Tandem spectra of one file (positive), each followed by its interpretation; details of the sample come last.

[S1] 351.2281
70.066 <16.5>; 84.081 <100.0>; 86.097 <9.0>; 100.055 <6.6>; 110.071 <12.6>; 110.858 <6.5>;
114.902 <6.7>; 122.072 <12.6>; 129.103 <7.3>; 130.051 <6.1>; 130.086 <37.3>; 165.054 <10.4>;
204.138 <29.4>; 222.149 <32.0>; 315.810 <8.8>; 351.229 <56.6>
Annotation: Low-mass fragments fit 130.086 C6H12NO2+, 129.103 C6H13N2O+, 110.071 C5H8N3+, 86.097 C5H12N+, 84.081 C5H10N+, 70.066 C4H8N+. Often a marker: 84.081 (lysine or pipecolate immonium), 70.066 (proline immonium); isomers are possible. Ranked ion formulas (unconfirmed): C19H31N2O4+ 0.40. Retention time: 135 s.

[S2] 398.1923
70.066 <2.9> C4H8N+; 72.081 <2.0>; 84.081 <2.6>; 97.970 <2.0>; 110.071 <11.4> C5H8N3+; 130.158 <1.5>;
156.077 <3.0> C6H10N3O2+; 166.205 <1.7>; 316.166 <16.3> C17H22N3O3+ (loss of CH6O4); 317.148 <2.7>; 318.181 <2.3>; 325.177 <1.6>;
334.176 <18.8> C17H24N3O4+ (loss of CH2O2 + H2O); 337.173 <1.9>; 352.187 <72.3> C17H26N3O5+ (loss of CH2O2); 353.189 <2.4>; 381.145 <3.6>; 398.192 <100.0> C18H28N3O7+ (precursor)
Annotation: Tentative composition C18H28N3O7+. Estimated probability 0.64. Retention time: 135 s.

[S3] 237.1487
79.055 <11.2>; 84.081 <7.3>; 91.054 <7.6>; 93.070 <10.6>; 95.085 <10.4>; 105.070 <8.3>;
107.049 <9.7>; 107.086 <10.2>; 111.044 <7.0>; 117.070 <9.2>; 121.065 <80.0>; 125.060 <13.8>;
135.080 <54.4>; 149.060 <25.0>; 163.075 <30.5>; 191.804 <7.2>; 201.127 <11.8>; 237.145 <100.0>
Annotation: Mass differences fit 2 H2O to 201.127. Ranked ion formulas (unconfirmed): C14H21O3+ 0.59. Under C14H21O3+: peaks explained: 201.127 C14H17O+, 163.075 C10H11O2+, 149.060 C9H9O2+, 135.080 C9H11O+, 125.060 C7H9O2+, 121.065 C8H9O+, 117.070 C9H9+, 111.044 C6H7O2+, 107.086 C8H11+, 107.049 C7H7O+, 105.070 C8H9+, 95.085 C7H11+, 93.070 C7H9+, 91.054 C7H7+, 79.055 C6H7+. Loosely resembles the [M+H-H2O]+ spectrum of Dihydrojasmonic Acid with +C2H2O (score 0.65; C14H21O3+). Retention time: 137 s.

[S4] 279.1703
70.065 <5.6> C4H8N+; 84.081 <1.5>; 86.097 <1.4>; 103.123 <1.9>; 145.028 <19.8> C9H5O2+; 177.055 <100.0> C10H9O3+;
178.059 <3.7>; 180.102 <1.6>; 204.044 <1.6>; 262.147 <1.1>; 279.170 <16.1> C15H23N2O3+ (precursor)
Annotation: [M+H]+ of C15H22N2O3; best candidate, uncertain: Feruloylcadaverine, COc1cc(C=CC(=O)NCCCCCN)ccc1O. Class: Cinnamic acids and derivatives. Estimated probability 0.67. Retention time: 137 s.
Chance of each structure for C15H22N2O3 [M+H]+: Feruloylcadaverine, COc1cc(C=CC(=O)NCCCCCN)ccc1O, p=67% | something else, p=33%

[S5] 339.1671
64.002 <4.3>; 70.065 <10.0> C4H8N+; 72.081 <6.6> C4H10N+; 82.065 <5.8> C5H8N+; 84.081 <11.9> C5H10N+; 86.096 <53.9> C5H12N+;
106.066 <4.9> C7H8N+; 162.102 <8.9> C9H12N3+; 169.061 <16.6> C7H9N2O3+; 188.082 <22.6> C10H10N3O+; 204.250 <5.2>; 211.182 <4.9>;
223.123 <5.7>; 322.140 <100.0> C15H20N3O5+ (loss of NH3); 323.143 <6.5>; 339.164 <26.4> C15H23N4O5+ (precursor)
Annotation: Tentative composition C15H23N4O5+. A better scan would help confirm this. Estimated probability 0.81. Retention time: 137 s.
Chance of each structure for C15H22N4O5 [M+H]+: Cc1cc2nc(NC(N)=O)n(CC(O)C(O)C(O)CO)c2cc1C (in silico), p=10% | something else, p=90%

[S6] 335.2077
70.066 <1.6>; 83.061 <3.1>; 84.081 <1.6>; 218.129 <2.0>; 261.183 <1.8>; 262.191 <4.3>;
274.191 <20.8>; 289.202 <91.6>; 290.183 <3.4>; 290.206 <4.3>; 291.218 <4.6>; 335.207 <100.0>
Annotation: Mass differences fit CH2O2 to 289.202. Ranked ion formulas (unconfirmed): C17H27N4O3+ 0.87. If right, neutral C17H26N4O3, [M+H]+. Under C17H27N4O3+: fragments: 291.218 C16H27N4O+, 289.202 C16H25N4O+, 274.191 C16H24N3O+, 262.191 C15H24N3O+. Retention time: 138 s.

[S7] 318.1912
55.055 <2.2>; 60.081 <26.3> C3H10N+; 70.065 <2.0>; 83.086 <23.1> C6H11+; 85.029 <78.3> C4H5O2+; 86.096 <1.8>;
93.070 <2.1>; 111.081 <20.7> C7H11O+; 114.066 <6.5>; 121.065 <1.5>; 129.091 <4.4> C7H13O2+; 139.075 <12.4> C8H11O2+;
144.102 <5.1> C7H14NO2+; 157.086 <43.4> C8H13O3+; 175.096 <74.3> C8H15O4+; 241.107 <2.5>; 259.118 <21.2> C12H19O6+ (loss of C3H9N); 318.191 <100.0> C15H28NO6+ (precursor)
Annotation: A weak lead: CAR 8:1;O2, C15H27NO6, [M+H]+. Estimated probability 0.68. Retention time: 138 s.

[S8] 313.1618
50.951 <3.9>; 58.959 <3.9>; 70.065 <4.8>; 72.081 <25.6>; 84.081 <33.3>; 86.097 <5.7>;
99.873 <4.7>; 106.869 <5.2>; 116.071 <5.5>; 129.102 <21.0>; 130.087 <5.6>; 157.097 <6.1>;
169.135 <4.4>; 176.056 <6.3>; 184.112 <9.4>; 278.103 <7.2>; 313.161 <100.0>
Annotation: Low-mass fragments fit 157.097 C7H13N2O2+, 130.087 C6H12NO2+, 129.102 C6H13N2O+, 116.071 C5H10NO2+, 86.097 C5H12N+, 84.081 C5H10N+, 72.081 C4H10N+, 70.065 C4H8N+. Often a marker: 86.097 (leucine or isoleucine immonium), 84.081 (lysine or pipecolate immonium); isomers are possible. Ranked ion formulas (unconfirmed): C12H21N6O4+ 0.08. Retention time: 139 s.

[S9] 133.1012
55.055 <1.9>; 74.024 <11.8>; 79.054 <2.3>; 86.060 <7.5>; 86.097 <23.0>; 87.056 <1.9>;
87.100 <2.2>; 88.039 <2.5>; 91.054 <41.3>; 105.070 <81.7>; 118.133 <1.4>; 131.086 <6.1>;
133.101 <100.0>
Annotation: Mass differences fit C2H4 to 105.070, C3H6 to 91.054. Low-mass fragments fit 131.086 C10H11+, 105.070 C8H9+, 91.054 C7H7+. Often a marker: 91.054 (benzyl or tropylium); isomers are possible. Retention time: 140 s.

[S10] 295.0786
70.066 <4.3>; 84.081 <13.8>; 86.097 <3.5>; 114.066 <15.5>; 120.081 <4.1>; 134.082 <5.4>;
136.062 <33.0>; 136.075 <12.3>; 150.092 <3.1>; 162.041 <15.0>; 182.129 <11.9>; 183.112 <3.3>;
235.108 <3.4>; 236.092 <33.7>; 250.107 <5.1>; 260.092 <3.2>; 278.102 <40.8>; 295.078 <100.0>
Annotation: Tentative composition C10H19N2O4S2+. A better scan would help confirm this. Retention time: 141 s.

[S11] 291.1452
70.065 <100.0> C4H8N+; 71.069 <1.2>; 72.081 <1.4>; 112.087 <52.6> C5H10N3+; 146.027 <2.1>; 163.038 <1.2>;
291.143 <11.1> C14H19N4O3+ (precursor)
Annotation: Tentative composition C14H19N4O3+. A better scan would help confirm this. Estimated probability 0.70. Retention time: 142 s.

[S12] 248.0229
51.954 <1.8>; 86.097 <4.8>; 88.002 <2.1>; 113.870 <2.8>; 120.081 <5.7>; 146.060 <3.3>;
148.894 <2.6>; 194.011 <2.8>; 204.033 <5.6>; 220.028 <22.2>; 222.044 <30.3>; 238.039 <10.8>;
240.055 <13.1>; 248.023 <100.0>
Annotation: Reads as calcium adduct ion (CaC10H10NO4+). Estimated probability 0.82. Retention time: 144 s.

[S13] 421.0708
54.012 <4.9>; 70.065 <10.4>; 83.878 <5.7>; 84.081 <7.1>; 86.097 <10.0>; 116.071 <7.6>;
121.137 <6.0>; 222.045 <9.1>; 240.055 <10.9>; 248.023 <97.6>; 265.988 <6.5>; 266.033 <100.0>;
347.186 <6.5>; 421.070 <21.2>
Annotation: Low-mass fragments fit 116.071 C5H10NO2+, 86.097 C5H12N+, 84.081 C5H10N+, 70.065 C4H8N+. Ranked ion formulas (unconfirmed): C24H15ClN2NaO2+ 0.13. Retention time: 145 s.

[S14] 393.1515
84.081 <2.2>; 140.034 <2.2>; 204.088 <7.5> C9H10N5O+; 216.088 <100.0> C10H10N5O+; 217.091 <4.6>; 230.104 <7.0> C11H12N5O+;
240.088 <30.3> C12H10N5O+; 246.099 <5.9> C11H12N5O2+; 258.100 <3.7>; 268.083 <4.6>; 272.113 <4.4>; 300.109 <83.0> C14H14N5O3+ (loss of C2H7NO3);
301.112 <6.2>; 333.130 <3.9>; 343.115 <2.7>; 361.127 <5.1> C15H17N6O5+ (loss of CH4O); 375.141 <4.9> C16H19N6O5+ (loss of H2O); 393.152 <19.5> C16H21N6O6+ (precursor)
Annotation: [M+H]+ of C16H20N6O6; best candidate, uncertain: COC(=O)NC(C(=O)OC)C(O)Cc1c(C)nc2n(C)c3nc[nH]c3c(=O)n12. Class: Carboxylic acids and derivatives. Estimated probability 0.67. Retention time: 146 s.
Chance of each structure for C16H20N6O6 [M+H]+: COC(=O)NC(C(=O)OC)C(O)Cc1c(C)nc2n(C)c3nc[nH]c3c(=O)n12, p=67% | COC(=O)NC(CC(O)c1c(C)nc2n(C)c3nc[nH]c3c(=O)n12)C(=O)OC (in silico), p=3% | something else, p=30%

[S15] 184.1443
55.055 <2.0>; 72.081 <0.7>; 83.086 <3.6> C6H11+; 86.097 <3.1> C5H12N+ (loss of C4H6N2O); 100.112 <13.3> C6H14N+ (loss of C3H4N2O); 114.128 <65.2> C7H16N+ (loss of C2H2N2O);
115.131 <2.0>; 124.076 <1.1>; 129.069 <0.8>; 142.078 <3.3>; 143.085 <0.7>; 156.150 <14.1> C8H18N3+ (loss of CO);
157.101 <12.5>; 170.073 <0.9>; 170.109 <2.7>; 184.145 <100.0> C9H18N3O+ (precursor)
Annotation: C9H18N3O+; most likely C9H17N3O as [M+H]+. No structure assigned. Class: Carboxylic acids and derivatives. Estimated probability 0.86. Retention time: 147 s.
Chance of each structure for C9H17N3O [M+H]+: CCCCCC1C(=O)N=C(N)N1C (in silico), p=16% | something else, p=84%

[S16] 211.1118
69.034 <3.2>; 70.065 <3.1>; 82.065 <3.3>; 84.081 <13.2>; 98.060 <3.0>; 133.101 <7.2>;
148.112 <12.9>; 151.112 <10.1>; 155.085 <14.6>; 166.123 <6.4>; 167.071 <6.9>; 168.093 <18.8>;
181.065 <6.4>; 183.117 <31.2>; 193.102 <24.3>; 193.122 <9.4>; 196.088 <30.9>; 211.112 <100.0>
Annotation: Mass differences fit H2O to 193.102, CO to 183.117. Low-mass fragments fit 155.085 C12H11+, 148.112 C10H14N+, 133.101 C10H13+. Retention time: 148 s.

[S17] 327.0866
70.065 <6.1> C4H8N+; 72.081 <2.8>; 84.081 <12.0> C5H10N+; 86.097 <10.9> C5H12N+; 90.098 <2.8>; 94.857 <2.9>;
102.055 <3.1>; 168.112 <3.3>; 182.050 <75.4> C6H8N5S+; 196.061 <4.6>; 196.108 <3.7>; 208.029 <100.0> C7H6N5OS+;
221.115 <3.2>; 327.088 <12.9> C11H15N6O4S+ (precursor)
Annotation: [M+H]+ of C11H14N6O4S; best candidate, uncertain: CSc1nc(NC(=O)NC(C(=O)O)C(C)O)c2[nH]cnc2n1. Estimated probability 0.56. Retention time: 149 s.
Chance of each structure for C11H14N6O4S [M+H]+: CSc1nc(NC(=O)NC(C(=O)O)C(C)O)c2[nH]cnc2n1, p=56% | something else, p=44%

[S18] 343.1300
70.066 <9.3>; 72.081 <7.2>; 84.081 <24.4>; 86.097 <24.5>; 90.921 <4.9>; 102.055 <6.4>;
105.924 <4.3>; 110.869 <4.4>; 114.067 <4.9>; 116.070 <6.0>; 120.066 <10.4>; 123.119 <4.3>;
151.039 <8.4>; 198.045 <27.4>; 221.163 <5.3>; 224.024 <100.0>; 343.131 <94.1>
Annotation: Low-mass fragments fit 120.066 C4H10NO3+, 116.070 C5H10NO2+, 102.055 C4H8NO2+, 86.097 C5H12N+, 84.081 C5H10N+, 72.081 C4H10N+, 70.066 C4H8N+. Often a marker: 86.097 (leucine or isoleucine immonium), 84.081 (lysine or pipecolate immonium); isomers are possible. Retention time: 149 s.

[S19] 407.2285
70.066 <11.7> C4H8N+; 72.081 <2.7> C4H10N+; 84.081 <35.9> C5H10N+; 86.097 <11.2> C5H12N+; 101.107 <2.3>; 120.081 <2.2>;
129.102 <40.8> C6H13N2O+; 130.086 <2.0>; 242.186 <3.2> C12H24N3O2+; 273.767 <2.5>; 325.204 <8.0> C19H25N4O+ (loss of CH6O4); 328.203 <9.6> C19H26N3O2+ (loss of CH5NO3);
343.214 <3.8> C19H27N4O2+ (loss of CH2O2 + H2O); 346.214 <8.5> C19H28N3O3+ (loss of CH3NO2); 361.224 <64.4> C19H29N4O3+ (loss of CH2O2); 362.225 <2.6>; 363.239 <3.7> C19H31N4O3+ (loss of CO2); 407.230 <100.0> C20H31N4O5+ (precursor)
Annotation: Tentative composition C20H31N4O5+. A better scan would help confirm this. Estimated probability 0.74. Retention time: 149 s.

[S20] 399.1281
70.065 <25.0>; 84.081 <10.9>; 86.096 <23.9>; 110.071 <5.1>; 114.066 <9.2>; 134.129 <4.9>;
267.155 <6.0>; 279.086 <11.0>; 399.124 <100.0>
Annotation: Ranked ion formulas (unconfirmed): C20H20FN4O2S+ 0.86; C12H24N4O9P+ 0.11. If right, neutral C20H19FN4O2S, [M+H]+. Under C20H20FN4O2S+: main product ions: 279.086 C15H16FO2S+, 114.066 C4H8N3O+, 110.071 C5H8N3+, 86.096 C5H12N+, 84.081 C5H10N+, 70.065 C4H8N+. Retention time: 150 s.

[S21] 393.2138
70.065 <3.7>; 72.081 <100.0> C4H10N+; 84.045 <4.2> C4H6NO+; 84.081 <10.5> C5H10N+; 86.097 <9.7> C5H12N+; 110.071 <4.4> C5H8N3+;
112.112 <11.0> C7H14N+; 117.102 <32.9> C5H13N2O+; 120.081 <3.5>; 129.139 <16.0> C7H17N2+; 166.087 <5.7> C9H12NO2+; 194.081 <4.7> C10H12NO3+;
211.108 <14.5> C10H15N2O3+; 228.134 <30.9> C10H18N3O3+; 248.127 <3.8>; 276.134 <9.9> C14H18N3O3+; 277.118 <4.0> C14H17N2O4+; 319.201 <5.9> C18H27N2O3+ (loss of CH2N2O2)
Annotation: Likely Val-Gln-Phe, CC(C)C(N)C(=O)NC(CCC(N)=O)C(=O)NC(Cc1ccccc1)C(=O)O or a close isomer (C19H28N4O5, [M+H]+). Class: Polypeptides. Estimated probability 0.73. Retention time: 151 s.
Chance of each structure for C19H28N4O5 [M+H]+: Val-Gln-Phe, CC(C)C(N)C(=O)NC(CCC(N)=O)C(=O)NC(Cc1ccccc1)C(=O)O, p=73% | something else, p=27%

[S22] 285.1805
70.065 <19.0> C4H8N+; 72.081 <3.3> C4H10N+; 84.081 <6.6> C5H10N+; 86.097 <3.9> C5H12N+; 110.071 <4.9>; 111.055 <48.3> C5H7N2O+;
114.055 <22.2> C5H8NO2+; 114.066 <41.5>; 130.065 <4.8> C9H8N+; 144.081 <13.7> C10H10N+; 157.061 <47.7> C6H9N2O3+; 170.060 <8.6>;
201.770 <3.3>; 225.156 <3.7>; 285.180 <100.0> C14H25N2O4+ (precursor)
Annotation: Tentative composition C14H25N2O4+. This ion alone may not settle the call. Estimated probability 0.68. Retention time: 152 s.

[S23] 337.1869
60.056 <1.7>; 72.081 <3.7>; 84.081 <1.5>; 114.103 <17.8> C5H12N3+; 115.087 <5.7> C5H11N2O+; 119.049 <3.4>;
131.129 <6.2> C5H15N4+; 147.044 <4.9> C9H7O2+; 157.108 <2.4>; 175.039 <32.2> C10H7O3+; 178.072 <1.8>; 207.065 <100.0> C11H11O4+;
208.068 <4.7>; 277.155 <2.1>; 278.138 <4.4> C15H20NO4+ (loss of CH5N3); 320.160 <8.6> C16H22N3O4+ (loss of NH3); 337.187 <60.8> C16H25N4O4+ (precursor)
Annotation: [M+H]+ of C16H24N4O4; best candidate, uncertain: Sinapoylagmatine, COc1cc(C=CC(=O)NCCCCN=C(N)N)cc(OC)c1O. Class: Cinnamic acids and derivatives. Estimated probability 0.64. Retention time: 152 s.
Chance of each structure for C16H24N4O4 [M+H]+: Sinapoylagmatine, COc1cc(C=CC(=O)NCCCCN=C(N)N)cc(OC)c1O, p=64% | something else, p=36%

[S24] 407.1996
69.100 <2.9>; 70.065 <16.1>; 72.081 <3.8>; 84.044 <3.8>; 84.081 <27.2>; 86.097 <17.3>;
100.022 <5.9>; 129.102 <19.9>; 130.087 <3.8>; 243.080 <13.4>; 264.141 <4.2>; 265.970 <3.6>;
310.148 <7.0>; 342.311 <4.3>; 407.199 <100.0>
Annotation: Ranked ion formulas (unconfirmed): C21H31N2O4S+ 0.68. If right, neutral C21H30N2O4S, [M+H]+. Under C21H31N2O4S+: fragment formulas: 310.148 C16H24NO3S+, 264.141 C15H22NOS+, 243.080 C10H15N2O3S+, 130.087 C6H12NO2+, 129.102 C6H13N2O+, 100.022 C4H6NS+, 86.097 C5H12N+, 84.081 C5H10N+, 84.044 C4H6NO+, 72.081 C4H10N+, 70.065 C4H8N+. Retention time: 152 s.

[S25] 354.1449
70.065 <20.6> C4H8N+; 84.081 <15.3> C5H10N+; 130.065 <62.8> C9H8N+; 134.060 <15.1> C8H8NO+; 150.055 <97.3> C8H8NO2+; 152.071 <100.0> C8H10NO2+;
159.092 <14.3> C10H11N2+; 163.087 <49.4> C9H11N2O+; 181.097 <17.2> C9H13N2O2+; 207.076 <18.5> C10H11N2O3+; 225.087 <53.6> C10H13N2O4+; 267.112 <20.8> C16H15N2O2+ (loss of C3H5NO2);
275.118 <39.0> C18H15N2O+ (loss of CH5NO3); 281.127 <53.4> C17H17N2O2+ (loss of C2H3NO2); 292.144 <21.2> C18H18N3O+ (loss of CH2O3); 293.126 <28.9>; 310.154 <24.4> C18H20N3O2+ (loss of CO2); 354.146 <28.6> C19H20N3O4+ (precursor)
Annotation: C19H20N3O4+; most likely C19H19N3O4 as [M+H]+. No structure assigned. Estimated probability 0.87. Retention time: 153 s.
Chance of each structure for C19H19N3O4 [M+H]+: Cc1ncc(CO)c(C2NC(C(=O)O)Cc3c2[nH]c2ccccc32)c1O, p=46% | Cc1ncc(CO)c(C=NC(Cc2c[nH]c3ccccc23)C(=O)O)c1O, p=9% | O=C(O)C1=CC(=CC=NC(Cc2c[nH]c3ccccc23)C(=O)O)CCN1, p=3% | something else, p=42%

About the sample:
Organism or sample type: Mus musculus
Instrument: Q Exactive
Material: feces
Social defeat: SHC
Latitude and longitude as deposited: 40.10 N, 107.25 W
Method: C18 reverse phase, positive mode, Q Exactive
Setting: normal light:dark cycle
Strain: C57BL/6N
Treatment: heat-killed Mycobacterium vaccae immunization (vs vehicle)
Time: day 48
Title: ONR Primary - Stool
Accession: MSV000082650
